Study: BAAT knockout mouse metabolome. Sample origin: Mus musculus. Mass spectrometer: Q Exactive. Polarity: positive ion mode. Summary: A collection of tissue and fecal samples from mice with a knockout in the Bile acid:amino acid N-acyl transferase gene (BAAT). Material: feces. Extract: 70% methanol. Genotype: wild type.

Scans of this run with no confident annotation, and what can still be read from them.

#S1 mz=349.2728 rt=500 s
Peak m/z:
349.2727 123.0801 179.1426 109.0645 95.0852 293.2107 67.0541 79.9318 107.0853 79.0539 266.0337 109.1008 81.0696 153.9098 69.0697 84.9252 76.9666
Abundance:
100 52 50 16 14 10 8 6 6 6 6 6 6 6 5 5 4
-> Tentatively 12,15-Epoxy-13,14-dimethyleicosa-10,12,14-trienoic acid, CCCCCc1oc(C=CCCCCCCCCC(=O)O)c(C)c1C or a related isomer (C22H36O3, [M+H]+).
Structure candidates for C22H36O3 [M+H]+, most likely first: 0.53 12,15-Epoxy-13,14-dimethyleicosa-10,12,14-trienoic acid, CCCCCc1oc(C=CCCCCCCCCC(=O)O)c(C)c1C; 0.47 none of these
Assigned peaks: 67.0541 C5H7+; 69.0697 C5H9+; 79.0539 C6H7+; 81.0696 C6H9+; 95.0852 C7H11+; 107.0853 C8H11+; 109.0645 C7H9O+; 109.1008 C8H13+; 123.0801 C8H11O+; 179.1426 C12H19O+; 293.2107 C18H29O3+ loss of C4H8; 349.2727 precursor

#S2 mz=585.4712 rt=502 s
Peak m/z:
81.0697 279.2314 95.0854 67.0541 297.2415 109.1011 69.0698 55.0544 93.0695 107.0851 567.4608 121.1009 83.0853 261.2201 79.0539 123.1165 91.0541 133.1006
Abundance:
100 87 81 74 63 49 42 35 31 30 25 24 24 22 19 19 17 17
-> Ion formula probably C34H65O7+.
Assigned peaks: 55.0544 C4H7+; 67.0541 C5H7+; 69.0698 C5H9+; 79.0539 C6H7+; 81.0697 C6H9+; 83.0853 C6H11+; 91.0541 C7H7+; 93.0695 C7H9+; 95.0854 C7H11+; 107.0851 C8H11+; 109.1011 C8H13+; 121.1009 C9H13+; 123.1165 C9H15+; 133.1006 C10H13+; 261.2201 C18H29O+; 279.2314 C18H31O2+; 297.2415 C18H33O3+; 567.4608 C34H63O6+ loss of H2O

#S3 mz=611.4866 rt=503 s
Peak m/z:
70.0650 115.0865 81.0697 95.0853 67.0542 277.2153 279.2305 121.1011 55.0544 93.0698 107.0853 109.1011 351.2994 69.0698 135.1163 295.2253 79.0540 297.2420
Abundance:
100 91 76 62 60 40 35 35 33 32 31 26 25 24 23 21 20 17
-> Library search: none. No formula scored well. Fragments with one fitting formula: 135.1163 C10H15+, 121.1011 C9H13+, 115.0865 C5H11N2O+, 109.1011 C8H13+, 107.0853 C8H11+, 95.0853 C7H11+, 93.0698 C7H9+, 81.0697 C6H9+, 79.0540 C6H7+, 70.0650 C4H8N+, 69.0698 C5H9+, 67.0542 C5H7+, 55.0544 C4H7+. Often a marker: 70.0650 (proline immonium); isomers are possible.
